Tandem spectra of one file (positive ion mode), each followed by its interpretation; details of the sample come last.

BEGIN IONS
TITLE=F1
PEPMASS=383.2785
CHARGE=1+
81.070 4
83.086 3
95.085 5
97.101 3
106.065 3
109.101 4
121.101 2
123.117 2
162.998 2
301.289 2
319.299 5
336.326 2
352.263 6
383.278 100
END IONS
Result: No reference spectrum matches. No formula scored well. Low-mass fragments fit 109.101 C8H13+, 97.101 C7H13+, 95.085 C7H11+, 83.086 C6H11+, 81.070 C6H9+. Elutes at 11.3 min.

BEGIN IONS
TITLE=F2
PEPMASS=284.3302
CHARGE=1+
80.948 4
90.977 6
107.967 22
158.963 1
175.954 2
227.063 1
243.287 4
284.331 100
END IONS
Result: Likely inorganic or metal-containing ion. Confidence 0.80. Elutes at 11.4 min.

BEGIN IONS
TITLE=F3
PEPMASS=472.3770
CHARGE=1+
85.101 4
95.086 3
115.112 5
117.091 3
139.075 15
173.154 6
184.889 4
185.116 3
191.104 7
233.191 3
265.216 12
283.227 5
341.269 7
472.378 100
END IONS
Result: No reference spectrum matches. No formula scored well. Low-mass fragments fit 95.086 C7H11+, 85.101 C6H13+. Elutes at 11.5 min.

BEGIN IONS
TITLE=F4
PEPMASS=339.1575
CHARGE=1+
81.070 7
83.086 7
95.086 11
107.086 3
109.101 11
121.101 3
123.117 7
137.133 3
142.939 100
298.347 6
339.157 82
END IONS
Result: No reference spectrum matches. No formula scored well. Low-mass fragments fit 123.117 C9H15+, 95.086 C7H11+, 83.086 C6H11+, 81.070 C6H9+. Elutes at 11.4 min.

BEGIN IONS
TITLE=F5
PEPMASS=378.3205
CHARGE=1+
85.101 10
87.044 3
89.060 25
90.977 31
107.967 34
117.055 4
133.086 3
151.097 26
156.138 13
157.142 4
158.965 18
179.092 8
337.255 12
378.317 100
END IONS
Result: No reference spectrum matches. No formula scored well. Low-mass fragments fit 117.055 C5H9O3+, 89.060 C4H9O2+, 87.044 C4H7O2+, 85.101 C6H13+. Elutes at 11.4 min.

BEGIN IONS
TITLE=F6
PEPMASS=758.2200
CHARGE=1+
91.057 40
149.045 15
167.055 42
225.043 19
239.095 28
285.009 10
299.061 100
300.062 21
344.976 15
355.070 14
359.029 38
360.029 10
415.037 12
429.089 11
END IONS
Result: Likely siloxane background ion. Confidence 0.95. Elutes at 11.3 min.

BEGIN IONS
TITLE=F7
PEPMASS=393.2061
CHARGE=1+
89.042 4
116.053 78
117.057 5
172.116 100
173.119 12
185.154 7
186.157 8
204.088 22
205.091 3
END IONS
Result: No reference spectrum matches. No formula scored well. Elutes at 11.4 min.

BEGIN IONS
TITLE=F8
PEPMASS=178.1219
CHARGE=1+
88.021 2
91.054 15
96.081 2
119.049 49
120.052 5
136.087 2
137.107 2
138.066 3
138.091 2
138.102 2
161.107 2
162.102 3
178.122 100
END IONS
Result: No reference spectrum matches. No formula scored well. Low-mass fragments fit 91.054 C7H7+. Elutes at 11.3 min.

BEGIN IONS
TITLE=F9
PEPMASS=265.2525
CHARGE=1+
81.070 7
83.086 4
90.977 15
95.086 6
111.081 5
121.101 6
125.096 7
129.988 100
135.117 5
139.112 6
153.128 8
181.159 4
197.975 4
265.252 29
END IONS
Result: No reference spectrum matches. No formula scored well. Low-mass fragments fit 135.117 C10H15+, 121.101 C9H13+, 95.086 C7H11+, 81.070 C6H9+. Elutes at 11.3 min.

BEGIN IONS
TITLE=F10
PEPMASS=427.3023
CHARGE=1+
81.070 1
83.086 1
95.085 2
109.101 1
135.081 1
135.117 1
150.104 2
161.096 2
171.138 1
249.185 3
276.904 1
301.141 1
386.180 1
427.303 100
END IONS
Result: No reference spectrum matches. No formula scored well. Low-mass fragments fit 135.117 C10H15+, 109.101 C8H13+, 95.085 C7H11+, 83.086 C6H11+, 81.070 C6H9+. Elutes at 11.2 min.

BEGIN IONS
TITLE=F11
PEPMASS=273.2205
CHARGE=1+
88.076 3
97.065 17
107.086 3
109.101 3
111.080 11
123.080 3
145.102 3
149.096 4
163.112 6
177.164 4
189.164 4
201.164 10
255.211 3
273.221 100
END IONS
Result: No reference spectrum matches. No formula scored well. Low-mass fragments fit 145.102 C11H13+, 109.101 C8H13+, 107.086 C8H11+. Elutes at 11.4 min.

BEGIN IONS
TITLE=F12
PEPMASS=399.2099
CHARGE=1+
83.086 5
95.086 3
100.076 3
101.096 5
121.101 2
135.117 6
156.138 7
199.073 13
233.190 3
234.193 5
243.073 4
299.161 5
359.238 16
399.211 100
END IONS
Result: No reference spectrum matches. No formula scored well. Low-mass fragments fit 95.086 C7H11+, 83.086 C6H11+. Elutes at 11.2 min.

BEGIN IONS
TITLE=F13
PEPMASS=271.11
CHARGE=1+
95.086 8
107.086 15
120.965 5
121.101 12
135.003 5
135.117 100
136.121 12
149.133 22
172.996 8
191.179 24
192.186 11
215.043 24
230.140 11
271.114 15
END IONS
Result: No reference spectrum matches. No formula scored well. Low-mass fragments fit 149.133 C11H17+, 135.117 C10H15+, 121.101 C9H13+, 107.086 C8H11+, 95.086 C7H11+. Elutes at 11.5 min.

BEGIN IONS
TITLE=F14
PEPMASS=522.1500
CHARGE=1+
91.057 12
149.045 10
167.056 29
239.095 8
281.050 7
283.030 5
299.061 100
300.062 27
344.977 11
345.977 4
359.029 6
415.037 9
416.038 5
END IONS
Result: Likely siloxane background ion. Confidence 0.95. Elutes at 11.3 min.

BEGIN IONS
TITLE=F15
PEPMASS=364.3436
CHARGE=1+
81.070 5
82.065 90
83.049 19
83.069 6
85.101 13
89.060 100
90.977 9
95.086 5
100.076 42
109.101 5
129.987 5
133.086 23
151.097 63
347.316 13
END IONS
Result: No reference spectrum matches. No formula scored well. Low-mass fragments fit 95.086 C7H11+, 89.060 C4H9O2+, 85.101 C6H13+, 82.065 C5H8N+, 81.070 C6H9+. Elutes at 11.4 min.

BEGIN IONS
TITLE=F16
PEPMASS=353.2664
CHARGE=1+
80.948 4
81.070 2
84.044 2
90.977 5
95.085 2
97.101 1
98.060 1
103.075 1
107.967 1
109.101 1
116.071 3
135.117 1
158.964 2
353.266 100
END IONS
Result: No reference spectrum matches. No formula scored well. Low-mass fragments fit 135.117 C10H15+, 116.071 C5H10NO2+, 95.085 C7H11+, 84.044 C4H6NO+, 81.070 C6H9+. Elutes at 11.4 min.

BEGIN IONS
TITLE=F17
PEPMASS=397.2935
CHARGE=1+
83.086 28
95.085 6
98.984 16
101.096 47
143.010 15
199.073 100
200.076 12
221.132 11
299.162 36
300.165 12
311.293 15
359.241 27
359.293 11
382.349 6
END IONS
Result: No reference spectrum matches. No formula scored well. Low-mass fragments fit 95.085 C7H11+, 83.086 C6H11+. Elutes at 11.4 min.

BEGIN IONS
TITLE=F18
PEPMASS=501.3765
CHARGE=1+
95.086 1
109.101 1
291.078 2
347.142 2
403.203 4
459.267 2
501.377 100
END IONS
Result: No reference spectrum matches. No formula scored well. Low-mass fragments fit 109.101 C8H13+, 95.086 C7H11+. Elutes at 11.3 min.

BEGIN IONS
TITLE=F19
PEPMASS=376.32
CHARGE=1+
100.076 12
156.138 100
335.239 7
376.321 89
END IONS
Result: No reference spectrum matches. No formula scored well. Elutes at 11.2 min.

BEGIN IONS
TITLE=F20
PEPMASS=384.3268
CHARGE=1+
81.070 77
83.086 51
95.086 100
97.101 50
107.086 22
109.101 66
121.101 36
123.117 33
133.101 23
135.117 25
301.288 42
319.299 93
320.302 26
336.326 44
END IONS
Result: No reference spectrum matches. No formula scored well. Low-mass fragments fit 109.101 C8H13+, 97.101 C7H13+, 95.086 C7H11+, 83.086 C6H11+, 81.070 C6H9+. Elutes at 11.3 min.

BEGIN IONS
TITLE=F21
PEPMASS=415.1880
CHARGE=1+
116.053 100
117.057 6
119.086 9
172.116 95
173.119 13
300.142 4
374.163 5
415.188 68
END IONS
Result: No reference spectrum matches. No formula scored well. Low-mass fragments fit 119.086 C9H11+. Elutes at 11.4 min.

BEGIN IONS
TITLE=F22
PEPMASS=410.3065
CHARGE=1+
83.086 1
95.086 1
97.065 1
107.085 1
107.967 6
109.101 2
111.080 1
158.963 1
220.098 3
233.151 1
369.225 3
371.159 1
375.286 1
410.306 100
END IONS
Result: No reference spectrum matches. No formula scored well. Low-mass fragments fit 109.101 C8H13+, 107.085 C8H11+, 95.086 C7H11+, 83.086 C6H11+. Elutes at 11.5 min.

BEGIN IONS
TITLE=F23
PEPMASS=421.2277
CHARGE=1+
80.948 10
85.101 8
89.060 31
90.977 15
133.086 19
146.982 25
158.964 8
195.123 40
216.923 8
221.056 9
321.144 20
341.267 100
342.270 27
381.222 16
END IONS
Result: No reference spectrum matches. No formula scored well. Low-mass fragments fit 89.060 C4H9O2+, 85.101 C6H13+. Elutes at 11.3 min.

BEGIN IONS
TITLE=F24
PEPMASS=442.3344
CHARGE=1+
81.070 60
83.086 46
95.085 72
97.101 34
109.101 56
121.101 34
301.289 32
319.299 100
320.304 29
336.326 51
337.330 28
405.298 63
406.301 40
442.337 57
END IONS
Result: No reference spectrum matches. No formula scored well. Low-mass fragments fit 121.101 C9H13+, 109.101 C8H13+, 95.085 C7H11+, 83.086 C6H11+, 81.070 C6H9+. Elutes at 11.4 min.

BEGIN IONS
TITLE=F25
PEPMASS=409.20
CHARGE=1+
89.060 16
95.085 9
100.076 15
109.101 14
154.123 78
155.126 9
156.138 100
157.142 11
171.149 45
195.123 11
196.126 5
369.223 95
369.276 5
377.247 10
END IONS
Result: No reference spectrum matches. No formula scored well. Low-mass fragments fit 109.101 C8H13+, 89.060 C4H9O2+. Elutes at 11.2 min.

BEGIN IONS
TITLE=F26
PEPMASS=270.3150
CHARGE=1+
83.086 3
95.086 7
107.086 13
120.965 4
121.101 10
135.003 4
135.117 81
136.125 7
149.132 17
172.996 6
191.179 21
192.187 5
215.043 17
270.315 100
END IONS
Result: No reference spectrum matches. No formula scored well. Elutes at 11.5 min.

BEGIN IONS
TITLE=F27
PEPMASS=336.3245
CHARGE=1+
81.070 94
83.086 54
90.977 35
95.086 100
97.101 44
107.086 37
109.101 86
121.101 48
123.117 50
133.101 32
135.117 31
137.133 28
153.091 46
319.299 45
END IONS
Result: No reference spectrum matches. No formula scored well. Low-mass fragments fit 123.117 C9H15+, 109.101 C8H13+, 95.086 C7H11+, 83.086 C6H11+, 81.070 C6H9+. Elutes at 11.3 min.

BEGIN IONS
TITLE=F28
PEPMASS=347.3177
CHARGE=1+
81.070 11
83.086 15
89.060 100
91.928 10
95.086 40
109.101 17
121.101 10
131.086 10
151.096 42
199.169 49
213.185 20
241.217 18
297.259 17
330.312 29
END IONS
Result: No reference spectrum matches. No formula scored well. Low-mass fragments fit 131.086 C10H11+, 95.086 C7H11+, 89.060 C4H9O2+, 83.086 C6H11+, 81.070 C6H9+. Elutes at 11.4 min.

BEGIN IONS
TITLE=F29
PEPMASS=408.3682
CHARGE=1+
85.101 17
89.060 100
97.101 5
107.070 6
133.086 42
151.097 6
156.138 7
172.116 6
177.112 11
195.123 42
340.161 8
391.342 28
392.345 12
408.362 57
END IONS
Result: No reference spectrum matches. No formula scored well. Low-mass fragments fit 107.070 C4H11O3+, 97.101 C7H13+, 89.060 C4H9O2+, 85.101 C6H13+. Elutes at 11.4 min.

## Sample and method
Source given for the study: environmental samples
MS platform: Q Exactive
Preparation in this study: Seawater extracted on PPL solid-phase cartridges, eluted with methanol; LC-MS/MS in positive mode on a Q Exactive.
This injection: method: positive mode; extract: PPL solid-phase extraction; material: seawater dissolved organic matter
Dataset: Marine DOM Hawaii K-Bay Survey
